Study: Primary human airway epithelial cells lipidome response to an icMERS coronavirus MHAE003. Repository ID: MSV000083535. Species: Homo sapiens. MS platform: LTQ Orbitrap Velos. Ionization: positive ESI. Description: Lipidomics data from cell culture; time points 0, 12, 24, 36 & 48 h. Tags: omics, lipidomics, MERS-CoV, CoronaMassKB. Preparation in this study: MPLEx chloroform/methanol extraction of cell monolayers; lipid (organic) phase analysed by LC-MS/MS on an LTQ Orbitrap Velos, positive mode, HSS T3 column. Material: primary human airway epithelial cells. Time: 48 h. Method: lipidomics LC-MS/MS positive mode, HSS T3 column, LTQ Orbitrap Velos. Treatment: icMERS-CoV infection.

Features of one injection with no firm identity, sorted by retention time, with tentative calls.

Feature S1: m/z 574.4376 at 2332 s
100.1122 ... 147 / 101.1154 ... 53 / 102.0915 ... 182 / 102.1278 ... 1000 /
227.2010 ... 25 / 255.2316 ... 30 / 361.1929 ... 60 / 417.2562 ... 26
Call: Low-mass fragments fit 102.1278 C6H16N+, 102.0915 C5H12NO+, 100.1122 C6H14N+. Ranked ion formulas (unconfirmed): C35H61NO3P+ (79% of fragment height). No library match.

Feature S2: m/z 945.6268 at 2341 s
305.1296 ... 170 C17H22O3P+ / 361.1920 ... 1000 / 417.2540 ... 340 / 473.3175 ... 50 /
685.5443 ... 28
Call: Ion formula probably C58H91O6P2+. Class: Benzene and substituted derivatives.
Ranked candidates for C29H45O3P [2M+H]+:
- bis(2,4-ditert-butylphenyl) methyl phosphite, COP(Oc1ccc(C(C)(C)C)cc1C(C)(C)C)Oc1ccc(C(C)(C)C)cc1C(C)(C)C, p=0.29
- CC(C)(C)c1ccc(OP(C)(=O)Oc2ccc(C(C)(C)C)cc2C(C)(C)C)c(C(C)(C)C)c1, p=0.11
- something else, p=0.60

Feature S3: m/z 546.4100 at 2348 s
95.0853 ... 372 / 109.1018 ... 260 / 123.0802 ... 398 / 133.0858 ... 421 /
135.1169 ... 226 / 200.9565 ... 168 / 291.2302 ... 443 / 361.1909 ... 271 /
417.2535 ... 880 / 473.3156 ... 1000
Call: Low-mass fragments fit 135.1169 C10H15+, 109.1018 C8H13+, 95.0853 C7H11+. No formula scored well. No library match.

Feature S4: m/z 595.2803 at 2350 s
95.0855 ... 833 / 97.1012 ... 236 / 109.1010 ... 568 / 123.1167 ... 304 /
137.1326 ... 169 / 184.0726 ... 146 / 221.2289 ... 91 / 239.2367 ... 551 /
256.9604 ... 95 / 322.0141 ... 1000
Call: Low-mass fragments fit 137.1326 C10H17+, 123.1167 C9H15+, 109.1010 C8H13+, 97.1012 C7H13+, 95.0855 C7H11+. Ranked ion formulas (unconfirmed): C36H39N2O6+ (70% of fragment height). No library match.

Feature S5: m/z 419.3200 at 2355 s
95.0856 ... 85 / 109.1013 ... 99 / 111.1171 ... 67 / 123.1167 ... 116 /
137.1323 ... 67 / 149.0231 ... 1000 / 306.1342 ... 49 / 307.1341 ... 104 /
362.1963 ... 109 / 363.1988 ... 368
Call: Low-mass fragments fit 137.1323 C10H17+, 123.1167 C9H15+, 111.1171 C8H15+, 109.1013 C8H13+, 95.0856 C7H11+. No formula scored well. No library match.

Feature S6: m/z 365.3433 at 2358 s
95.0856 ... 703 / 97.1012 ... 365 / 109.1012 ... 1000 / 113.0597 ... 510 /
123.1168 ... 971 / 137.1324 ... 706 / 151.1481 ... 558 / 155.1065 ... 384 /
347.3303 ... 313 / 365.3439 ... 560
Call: Low-mass fragments fit 151.1481 C11H19+, 137.1324 C10H17+, 123.1168 C9H15+, 113.0597 C6H9O2+, 109.1012 C8H13+, 97.1012 C7H13+, 95.0856 C7H11+. No formula scored well. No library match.

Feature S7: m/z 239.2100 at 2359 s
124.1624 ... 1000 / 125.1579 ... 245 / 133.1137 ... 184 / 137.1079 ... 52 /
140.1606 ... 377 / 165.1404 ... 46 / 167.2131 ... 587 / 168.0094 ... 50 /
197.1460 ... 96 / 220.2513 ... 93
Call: Ion formula C14H27N2O+; adduct and structure open. A better scan would help confirm this. Some main peaks are unassigned, so the spectrum may be mixed.

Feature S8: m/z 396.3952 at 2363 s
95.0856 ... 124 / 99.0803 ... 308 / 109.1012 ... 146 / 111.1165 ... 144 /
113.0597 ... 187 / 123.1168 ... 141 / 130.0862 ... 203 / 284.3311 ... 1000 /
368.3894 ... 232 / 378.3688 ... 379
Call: Low-mass fragments fit 123.1168 C9H15+, 113.0597 C6H9O2+, 111.1165 C8H15+, 109.1012 C8H13+, 95.0856 C7H11+. No formula scored well. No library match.

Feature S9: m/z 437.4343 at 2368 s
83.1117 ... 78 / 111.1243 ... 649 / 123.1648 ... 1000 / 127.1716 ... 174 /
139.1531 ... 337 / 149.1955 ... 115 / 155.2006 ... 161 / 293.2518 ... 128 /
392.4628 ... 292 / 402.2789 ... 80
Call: Ion formula C29H57O2+; adduct and structure open. A better scan would help confirm this. Some main peaks are unassigned, so the spectrum may be mixed.

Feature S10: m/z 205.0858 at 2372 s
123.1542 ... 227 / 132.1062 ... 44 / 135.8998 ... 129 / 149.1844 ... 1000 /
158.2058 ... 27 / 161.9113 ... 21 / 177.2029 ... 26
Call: Ion formula C12H13O3+; adduct and structure open. A better scan would help confirm this. Some main peaks are unassigned, so the spectrum may be mixed.

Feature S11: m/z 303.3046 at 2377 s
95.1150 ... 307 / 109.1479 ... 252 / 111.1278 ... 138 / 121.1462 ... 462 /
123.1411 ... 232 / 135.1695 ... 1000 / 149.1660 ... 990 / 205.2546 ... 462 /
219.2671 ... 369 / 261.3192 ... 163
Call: Ion formula C22H39+; adduct and structure open. A better scan would help confirm this. Some main peaks are unassigned, so the spectrum may be mixed.

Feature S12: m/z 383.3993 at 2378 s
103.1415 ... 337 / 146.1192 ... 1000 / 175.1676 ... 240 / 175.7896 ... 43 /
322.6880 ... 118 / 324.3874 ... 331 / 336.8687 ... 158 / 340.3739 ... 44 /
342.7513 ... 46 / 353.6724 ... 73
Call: Ion formula C24H51N2O+; adduct and structure open. A better scan would help confirm this. Some main peaks are unassigned, so the spectrum may be mixed.

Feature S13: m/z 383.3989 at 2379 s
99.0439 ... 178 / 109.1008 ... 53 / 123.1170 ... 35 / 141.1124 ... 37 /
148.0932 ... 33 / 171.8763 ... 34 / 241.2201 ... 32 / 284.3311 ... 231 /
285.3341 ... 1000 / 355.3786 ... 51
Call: Ion formula C24H51N2O+; adduct and structure open. A better scan would help confirm this.

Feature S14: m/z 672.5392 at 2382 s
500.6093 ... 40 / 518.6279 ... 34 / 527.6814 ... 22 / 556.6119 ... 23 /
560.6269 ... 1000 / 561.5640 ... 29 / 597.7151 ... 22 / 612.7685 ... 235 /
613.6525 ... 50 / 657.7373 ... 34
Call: Reads as inorganic or metal-containing ion.

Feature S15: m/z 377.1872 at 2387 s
265.0621 ... 730 C13H14O4P+ loss of C8H16 / 321.1247 ... 1000 C17H22O4P+ loss of C4H8 / 377.1874 ... 397 C21H30O4P+ precursor
Call: Ion formula probably C21H30O4P+. Class: Organic phosphoric acids and derivatives.
Ranked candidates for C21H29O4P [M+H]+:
- bis(4-tert-butylphenyl) methyl phosphate, COP(=O)(Oc1ccc(C(C)(C)C)cc1)Oc1ccc(C(C)(C)C)cc1, p=0.13
- bis(2-tert-butylphenyl) methyl phosphate, COP(=O)(Oc1ccccc1C(C)(C)C)Oc1ccccc1C(C)(C)C, p=0.04
- something else, p=0.83

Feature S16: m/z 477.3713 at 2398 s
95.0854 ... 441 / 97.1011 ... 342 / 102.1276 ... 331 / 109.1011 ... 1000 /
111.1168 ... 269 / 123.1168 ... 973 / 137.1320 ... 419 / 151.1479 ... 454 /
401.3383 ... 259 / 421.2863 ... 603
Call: Low-mass fragments fit 151.1479 C11H19+, 137.1320 C10H17+, 123.1168 C9H15+, 111.1168 C8H15+, 109.1011 C8H13+, 102.1276 C6H16N+, 97.1011 C7H13+, 95.0854 C7H11+. No formula scored well. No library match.

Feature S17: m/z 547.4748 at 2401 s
93.0699 ... 311 C7H9+ / 95.0856 ... 1000 C7H11+ / 97.1012 ... 487 C7H13+ / 107.0856 ... 210 C8H11+ /
109.1012 ... 412 C8H13+ / 111.1169 ... 195 C8H15+ / 121.1012 ... 626 C9H13+ / 123.1168 ... 231 C9H15+ /
135.1167 ... 445 C10H15+ / 547.4716 ... 187 C35H63O4+ precursor
Call: C35H63O4+; most likely C35H64O5 as [M+H-H2O]+. No structure assigned. Class: Glycerolipids.

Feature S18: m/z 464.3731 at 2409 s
95.0855 ... 511 C7H11+ / 97.1012 ... 380 C7H13+ / 109.0757 ... 333 / 109.1009 ... 448 C8H13+ /
123.1168 ... 498 C9H15+ / 137.1315 ... 309 C10H17+ / 171.1380 ... 957 C10H19O2+ / 364.3203 ... 1000 C23H42NO2+ loss of C5H8O2 /
401.3891 ... 454 / 446.3980 ... 456
Call: Ion formula probably C28H50NO4+.

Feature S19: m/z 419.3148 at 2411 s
123.1171 ... 36 / 141.1087 ... 21 / 149.0231 ... 1000 C8H5O3+ / 167.0334 ... 43 C8H7O4+ /
292.2311 ... 33
Call: C26H43O4+; most likely C26H42O4 as [M+H]+. No structure assigned.
Ranked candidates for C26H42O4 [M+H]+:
- Diisononyl phthalate, CC(C)CCCCCCOC(=O)c1ccccc1C(=O)OCCCCCCC(C)C, p=0.18
- 2-(16-methylheptadecoxycarbonyl)benzoic acid, CC(C)CCCCCCCCCCCCCCCOC(=O)c1ccccc1C(=O)O, p=0.05
- Octyl decyl phthalate, CCCCCCCCCCOC(=O)c1ccccc1C(=O)OCCCCCCCC, p=0.05
- 2-octadecoxycarbonylbenzoic acid, CCCCCCCCCCCCCCCCCCOC(=O)c1ccccc1C(=O)O, p=0.04
- something else, p=0.68

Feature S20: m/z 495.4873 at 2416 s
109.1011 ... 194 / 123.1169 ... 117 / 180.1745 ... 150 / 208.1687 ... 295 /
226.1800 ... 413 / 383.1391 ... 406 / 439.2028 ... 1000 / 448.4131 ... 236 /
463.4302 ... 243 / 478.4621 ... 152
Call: Ion formula C31H63N2O2+; adduct and structure open. A better scan would help confirm this.

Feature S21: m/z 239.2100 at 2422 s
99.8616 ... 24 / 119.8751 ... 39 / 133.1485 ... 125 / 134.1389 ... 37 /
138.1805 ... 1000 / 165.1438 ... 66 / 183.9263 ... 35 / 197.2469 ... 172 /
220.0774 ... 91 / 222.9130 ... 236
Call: Ion formula C14H27N2O+; adduct and structure open. A better scan would help confirm this. Some main peaks are unassigned, so the spectrum may be mixed.

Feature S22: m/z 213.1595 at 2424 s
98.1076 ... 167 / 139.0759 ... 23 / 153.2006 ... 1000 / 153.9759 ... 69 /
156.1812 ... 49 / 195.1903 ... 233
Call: Ion formula C11H21N2O2+; adduct and structure open. A better scan would help confirm this. Some main peaks are unassigned, so the spectrum may be mixed.

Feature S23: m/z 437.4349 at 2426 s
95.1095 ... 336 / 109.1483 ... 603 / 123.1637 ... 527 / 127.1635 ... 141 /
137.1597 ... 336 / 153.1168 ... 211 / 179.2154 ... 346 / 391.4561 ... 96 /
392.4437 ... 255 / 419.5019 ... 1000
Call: Ion formula C29H57O2+; adduct and structure open. A better scan would help confirm this. Some main peaks are unassigned, so the spectrum may be mixed.

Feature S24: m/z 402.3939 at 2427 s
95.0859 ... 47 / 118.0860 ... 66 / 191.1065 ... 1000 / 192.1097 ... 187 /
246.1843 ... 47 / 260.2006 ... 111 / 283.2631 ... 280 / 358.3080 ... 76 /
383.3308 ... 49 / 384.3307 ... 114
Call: Low-mass fragments fit 118.0860 C5H12NO2+. Ranked ion formulas (unconfirmed): C24H52NO3+ (52% of fragment height). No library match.

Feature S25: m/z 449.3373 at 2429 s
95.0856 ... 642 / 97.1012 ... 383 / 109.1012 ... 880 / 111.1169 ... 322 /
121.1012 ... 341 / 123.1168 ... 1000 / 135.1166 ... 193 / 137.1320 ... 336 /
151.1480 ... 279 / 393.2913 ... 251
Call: Ranked ion formulas (unconfirmed): C26H45N2O4+ (93% of fragment height). Top candidate: [M+H]+ of C26H44N2O4. Under C26H45N2O4+: main product ions: 151.1480 C11H19+, 137.1320 C10H17+, 135.1166 C10H15+, 123.1168 C9H15+, 121.1012 C9H13+, 111.1169 C8H15+, 109.1012 C8H13+, 97.1012 C7H13+, 95.0856 C7H11+. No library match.

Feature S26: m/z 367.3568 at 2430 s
95.0855 ... 833 C7H11+ / 97.1012 ... 586 C7H13+ / 109.1012 ... 1000 C8H13+ / 111.1170 ... 645 C8H15+ /
123.1167 ... 766 C9H15+ / 137.1323 ... 393 C10H17+ / 311.1642 ... 774 / 339.2316 ... 576 /
349.2161 ... 776 / 349.3443 ... 404
Call: C24H47O2+; most likely C24H46O2 as [M+H]+. No structure assigned.

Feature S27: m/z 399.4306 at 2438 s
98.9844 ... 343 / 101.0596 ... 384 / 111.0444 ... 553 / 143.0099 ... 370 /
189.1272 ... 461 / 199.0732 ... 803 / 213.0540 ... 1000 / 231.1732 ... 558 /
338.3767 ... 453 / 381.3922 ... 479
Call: Low-mass fragments fit 111.0444 C6H7O2+. No formula scored well. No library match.

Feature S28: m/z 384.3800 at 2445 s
103.0754 ... 90 C5H11O2+ / 119.0703 ... 8 / 163.1324 ... 8 / 254.2845 ... 11 /
272.2940 ... 8 / 323.3307 ... 351 C22H43O+ loss of C2H7NO / 338.3772 ... 99 C23H48N+ loss of CH2O2 / 356.3525 ... 22 C22H46NO2+ loss of C2H4 /
366.3729 ... 27 C24H48NO+ loss of H2O / 384.3836 ... 1000 C24H50NO2+ precursor
Call: C24H50NO2+; most likely C24H49NO2 as [M+H]+. No structure assigned.
Ranked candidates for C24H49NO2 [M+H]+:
- NAE 22:0, CCCCCCCCCCCCCCCCCCCCCC(=O)NCCO, p=0.16
- something else, p=0.84

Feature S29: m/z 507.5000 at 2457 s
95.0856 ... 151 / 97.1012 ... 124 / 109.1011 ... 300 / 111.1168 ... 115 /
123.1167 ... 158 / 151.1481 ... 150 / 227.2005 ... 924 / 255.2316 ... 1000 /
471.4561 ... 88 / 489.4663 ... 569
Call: Low-mass fragments fit 151.1481 C11H19+, 123.1167 C9H15+, 111.1168 C8H15+, 109.1011 C8H13+, 97.1012 C7H13+, 95.0856 C7H11+. No formula scored well. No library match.

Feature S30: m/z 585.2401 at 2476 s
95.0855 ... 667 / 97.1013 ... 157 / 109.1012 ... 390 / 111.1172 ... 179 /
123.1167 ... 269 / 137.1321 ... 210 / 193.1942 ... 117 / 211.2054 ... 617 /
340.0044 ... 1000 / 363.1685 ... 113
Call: Low-mass fragments fit 137.1321 C10H17+, 123.1167 C9H15+, 111.1172 C8H15+, 109.1012 C8H13+, 97.1013 C7H13+, 95.0855 C7H11+. No formula scored well. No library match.

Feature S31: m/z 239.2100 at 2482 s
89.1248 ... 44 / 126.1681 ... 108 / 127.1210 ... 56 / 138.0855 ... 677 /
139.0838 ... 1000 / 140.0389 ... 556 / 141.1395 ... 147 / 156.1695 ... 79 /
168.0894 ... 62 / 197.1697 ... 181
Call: Ion formula C14H27N2O+; adduct and structure open. A better scan would help confirm this. Some main peaks are unassigned, so the spectrum may be mixed.

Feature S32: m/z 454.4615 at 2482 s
95.0856 ... 59 C7H11+ / 143.1179 ... 189 / 183.1743 ... 255 C12H23O+ / 211.2053 ... 98 C14H27O+ /
239.2368 ... 187 C16H31O+ / 267.2681 ... 171 C18H35O+ loss of C11H25NO / 354.3366 ... 67 C22H44NO2+ loss of C7H16 / 436.4135 ... 69 /
436.4880 ... 215 / 454.4632 ... 1000 C29H60NO2+ precursor
Call: Ion formula probably C29H60NO2+. This ion alone may not settle the call.

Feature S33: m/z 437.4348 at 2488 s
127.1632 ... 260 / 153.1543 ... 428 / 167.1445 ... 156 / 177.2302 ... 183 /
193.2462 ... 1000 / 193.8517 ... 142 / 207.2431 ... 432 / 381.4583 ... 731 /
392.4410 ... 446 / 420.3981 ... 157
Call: Ion formula C29H57O2+; adduct and structure open. A better scan would help confirm this. Some main peaks are unassigned, so the spectrum may be mixed.

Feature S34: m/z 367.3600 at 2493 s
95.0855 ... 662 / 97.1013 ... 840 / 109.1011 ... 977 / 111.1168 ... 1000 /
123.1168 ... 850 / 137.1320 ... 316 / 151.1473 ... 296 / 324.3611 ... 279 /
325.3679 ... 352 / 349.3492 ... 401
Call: Mass differences fit H2O to 349.3492. Low-mass fragments fit 151.1473 C11H19+, 137.1320 C10H17+, 123.1168 C9H15+, 111.1168 C8H15+, 109.1011 C8H13+, 97.1013 C7H13+, 95.0855 C7H11+. No formula scored well. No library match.
